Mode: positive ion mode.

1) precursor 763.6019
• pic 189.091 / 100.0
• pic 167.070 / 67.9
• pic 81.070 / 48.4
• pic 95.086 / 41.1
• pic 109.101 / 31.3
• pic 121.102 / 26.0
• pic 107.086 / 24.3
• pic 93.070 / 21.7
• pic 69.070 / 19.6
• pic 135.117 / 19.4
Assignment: Small ions: 109.101 C8H13+, 107.086 C8H11+, 95.086 C7H11+, 93.070 C7H9+, 81.070 C6H9+. Elutes at 654 s.

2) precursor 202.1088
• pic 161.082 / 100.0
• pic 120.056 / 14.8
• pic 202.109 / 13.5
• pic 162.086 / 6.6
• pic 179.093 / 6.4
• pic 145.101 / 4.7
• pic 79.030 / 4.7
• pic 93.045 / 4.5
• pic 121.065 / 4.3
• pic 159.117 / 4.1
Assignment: Small ions: 161.082 C8H9N4+, 120.056 C6H6N3+. Elutes at 652 s.

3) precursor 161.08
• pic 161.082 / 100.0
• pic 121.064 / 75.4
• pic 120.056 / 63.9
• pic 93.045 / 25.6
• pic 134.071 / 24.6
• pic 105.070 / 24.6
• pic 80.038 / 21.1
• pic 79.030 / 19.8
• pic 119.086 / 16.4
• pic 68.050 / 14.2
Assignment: Small ions: 93.045 C5H5N2+, 79.030 C4H3N2+. Elutes at 652 s.

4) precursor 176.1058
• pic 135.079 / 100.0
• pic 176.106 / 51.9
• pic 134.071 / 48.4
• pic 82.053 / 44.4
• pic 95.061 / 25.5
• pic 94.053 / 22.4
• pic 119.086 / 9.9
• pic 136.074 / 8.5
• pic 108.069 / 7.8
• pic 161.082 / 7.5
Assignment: Small ions: 161.082 C8H9N4+, 134.071 C7H8N3+, 119.086 C9H11+. Elutes at 650 s.

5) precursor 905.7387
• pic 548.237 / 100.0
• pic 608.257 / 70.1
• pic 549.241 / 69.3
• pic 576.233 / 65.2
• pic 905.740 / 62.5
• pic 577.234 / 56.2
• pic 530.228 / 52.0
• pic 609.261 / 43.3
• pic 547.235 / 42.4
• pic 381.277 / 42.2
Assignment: Unassigned. Elutes at 655 s.

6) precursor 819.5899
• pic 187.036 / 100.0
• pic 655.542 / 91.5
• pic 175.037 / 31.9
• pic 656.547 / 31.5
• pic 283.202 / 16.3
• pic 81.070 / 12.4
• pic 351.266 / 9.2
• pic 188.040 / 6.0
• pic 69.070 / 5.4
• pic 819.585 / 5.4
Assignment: Small ions: 81.070 C6H9+, 69.070 C5H9+. Elutes at 653 s.

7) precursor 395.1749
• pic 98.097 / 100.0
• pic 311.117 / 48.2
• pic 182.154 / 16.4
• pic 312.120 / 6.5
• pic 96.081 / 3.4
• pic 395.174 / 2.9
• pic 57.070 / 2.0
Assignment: Small ions: 98.097 C6H12N+. Elutes at 650 s.

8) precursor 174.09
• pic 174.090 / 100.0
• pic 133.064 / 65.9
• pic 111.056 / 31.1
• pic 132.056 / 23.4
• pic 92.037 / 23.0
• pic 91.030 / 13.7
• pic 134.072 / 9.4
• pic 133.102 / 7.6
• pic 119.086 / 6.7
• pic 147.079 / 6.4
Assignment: Small ions: 132.056 C7H6N3+, 119.086 C9H11+. Elutes at 650 s.

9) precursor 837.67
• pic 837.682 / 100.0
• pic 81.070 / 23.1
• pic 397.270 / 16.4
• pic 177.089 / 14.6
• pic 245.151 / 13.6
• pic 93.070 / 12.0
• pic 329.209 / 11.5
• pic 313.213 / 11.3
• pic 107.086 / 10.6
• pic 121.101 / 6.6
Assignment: Small ions: 107.086 C8H11+, 93.070 C7H9+, 81.070 C6H9+. Elutes at 653 s.

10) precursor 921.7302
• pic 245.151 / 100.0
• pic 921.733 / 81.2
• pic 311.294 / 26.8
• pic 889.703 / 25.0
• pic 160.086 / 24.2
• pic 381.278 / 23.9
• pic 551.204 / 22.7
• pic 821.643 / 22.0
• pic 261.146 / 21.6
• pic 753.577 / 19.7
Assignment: No confident match or formula. Elutes at 657 s.

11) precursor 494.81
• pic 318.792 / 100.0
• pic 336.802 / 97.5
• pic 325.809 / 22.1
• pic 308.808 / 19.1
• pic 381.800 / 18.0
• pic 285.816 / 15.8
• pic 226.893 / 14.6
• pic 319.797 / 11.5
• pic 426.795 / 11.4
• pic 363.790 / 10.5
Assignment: Reads as inorganic or metal-containing ion. (p = 0.80). Elutes at 653 s.

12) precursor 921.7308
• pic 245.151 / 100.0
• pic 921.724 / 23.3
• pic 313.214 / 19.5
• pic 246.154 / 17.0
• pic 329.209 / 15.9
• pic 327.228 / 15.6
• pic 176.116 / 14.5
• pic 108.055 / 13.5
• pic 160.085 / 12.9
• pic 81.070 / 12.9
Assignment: Small ions: 81.070 C6H9+. Elutes at 651 s.

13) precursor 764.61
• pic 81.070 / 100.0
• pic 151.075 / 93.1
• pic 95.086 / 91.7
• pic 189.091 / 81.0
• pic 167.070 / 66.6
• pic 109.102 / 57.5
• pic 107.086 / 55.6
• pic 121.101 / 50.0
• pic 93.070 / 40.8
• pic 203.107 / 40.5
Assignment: Small ions: 151.075 C9H11O2+, 109.102 C8H13+, 107.086 C8H11+, 95.086 C7H11+, 93.070 C7H9+, 81.070 C6H9+. Elutes at 660 s.

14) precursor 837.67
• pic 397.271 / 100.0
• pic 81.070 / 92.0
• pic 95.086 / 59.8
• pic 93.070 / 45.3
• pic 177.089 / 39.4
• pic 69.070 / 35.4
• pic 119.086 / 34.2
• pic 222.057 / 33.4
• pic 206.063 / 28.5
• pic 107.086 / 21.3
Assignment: Small ions: 119.086 C9H11+, 107.086 C8H11+, 93.070 C7H9+, 81.070 C6H9+. Elutes at 650 s.

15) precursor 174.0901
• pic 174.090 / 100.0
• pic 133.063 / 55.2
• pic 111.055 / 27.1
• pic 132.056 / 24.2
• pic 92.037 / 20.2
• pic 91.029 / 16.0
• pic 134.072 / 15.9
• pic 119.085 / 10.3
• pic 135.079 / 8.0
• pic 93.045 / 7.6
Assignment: Small ions: 134.072 C7H8N3+, 132.056 C7H6N3+, 119.085 C9H11+. Elutes at 657 s.

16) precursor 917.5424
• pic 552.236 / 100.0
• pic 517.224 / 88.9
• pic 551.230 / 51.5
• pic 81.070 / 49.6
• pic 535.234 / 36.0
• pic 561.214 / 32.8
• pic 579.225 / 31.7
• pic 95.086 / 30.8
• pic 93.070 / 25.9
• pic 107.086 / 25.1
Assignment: Small ions: 107.086 C8H11+, 95.086 C7H11+, 93.070 C7H9+, 81.070 C6H9+. Elutes at 655 s.

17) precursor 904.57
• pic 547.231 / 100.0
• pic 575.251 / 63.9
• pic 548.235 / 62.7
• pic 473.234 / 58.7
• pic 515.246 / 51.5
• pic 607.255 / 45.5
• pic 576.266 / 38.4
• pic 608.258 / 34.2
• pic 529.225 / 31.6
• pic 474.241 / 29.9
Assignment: Not annotated. Elutes at 652 s.

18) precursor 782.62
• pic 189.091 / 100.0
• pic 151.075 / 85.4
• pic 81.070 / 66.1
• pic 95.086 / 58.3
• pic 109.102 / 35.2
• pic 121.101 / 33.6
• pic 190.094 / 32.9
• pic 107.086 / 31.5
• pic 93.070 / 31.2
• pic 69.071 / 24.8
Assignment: Small ions: 151.075 C9H11O2+, 109.102 C8H13+, 107.086 C8H11+, 95.086 C7H11+, 93.070 C7H9+. Elutes at 655 s.

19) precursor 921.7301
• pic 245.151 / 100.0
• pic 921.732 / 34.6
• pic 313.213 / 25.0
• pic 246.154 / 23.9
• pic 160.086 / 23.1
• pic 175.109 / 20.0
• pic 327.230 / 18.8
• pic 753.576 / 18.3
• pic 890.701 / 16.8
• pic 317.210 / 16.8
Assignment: Unknown. Elutes at 655 s.

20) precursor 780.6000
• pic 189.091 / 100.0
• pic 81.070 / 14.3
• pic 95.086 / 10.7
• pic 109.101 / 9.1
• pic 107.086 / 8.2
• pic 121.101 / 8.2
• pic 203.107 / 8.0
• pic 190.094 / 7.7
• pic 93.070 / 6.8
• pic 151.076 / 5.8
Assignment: Small ions: 151.076 C9H11O2+, 109.101 C8H13+, 107.086 C8H11+, 95.086 C7H11+, 93.070 C7H9+, 81.070 C6H9+. Elutes at 659 s.

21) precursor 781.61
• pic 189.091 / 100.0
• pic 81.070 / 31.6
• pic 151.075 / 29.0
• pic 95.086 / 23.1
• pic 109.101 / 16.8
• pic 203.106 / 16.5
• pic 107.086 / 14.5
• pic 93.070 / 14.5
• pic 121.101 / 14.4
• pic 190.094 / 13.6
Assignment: Small ions: 109.101 C8H13+, 107.086 C8H11+, 95.086 C7H11+, 93.070 C7H9+, 81.070 C6H9+. Elutes at 658 s.

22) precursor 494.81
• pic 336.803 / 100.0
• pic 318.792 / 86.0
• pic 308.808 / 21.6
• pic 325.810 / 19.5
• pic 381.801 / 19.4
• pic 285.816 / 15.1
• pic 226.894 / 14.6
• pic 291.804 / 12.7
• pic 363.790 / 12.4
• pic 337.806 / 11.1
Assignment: Reads as inorganic or metal-containing ion. (p = 0.80). Elutes at 650 s.

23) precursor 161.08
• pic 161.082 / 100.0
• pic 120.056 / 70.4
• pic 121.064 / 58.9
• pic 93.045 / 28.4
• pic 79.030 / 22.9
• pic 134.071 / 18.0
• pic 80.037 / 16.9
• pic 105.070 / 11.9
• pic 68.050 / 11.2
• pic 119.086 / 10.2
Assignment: Small ions: 93.045 C5H5N2+, 79.030 C4H3N2+, 68.050 C4H6N+. Elutes at 656 s.

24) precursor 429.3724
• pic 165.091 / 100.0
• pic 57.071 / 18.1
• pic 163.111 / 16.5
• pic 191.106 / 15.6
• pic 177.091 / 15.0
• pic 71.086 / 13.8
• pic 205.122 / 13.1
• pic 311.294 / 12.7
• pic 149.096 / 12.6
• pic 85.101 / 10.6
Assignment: Small ions: 149.096 C10H13O+, 85.101 C6H13+, 71.086 C5H11+. Elutes at 655 s.

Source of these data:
Organism: Euphorbiaceae
Mass spectrometer: Q-Exactive Plus
Preparation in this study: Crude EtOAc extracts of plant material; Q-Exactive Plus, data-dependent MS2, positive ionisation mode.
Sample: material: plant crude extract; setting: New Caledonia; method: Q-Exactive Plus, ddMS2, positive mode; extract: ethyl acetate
Data set: New Caledonian Euphorbiaceae part1
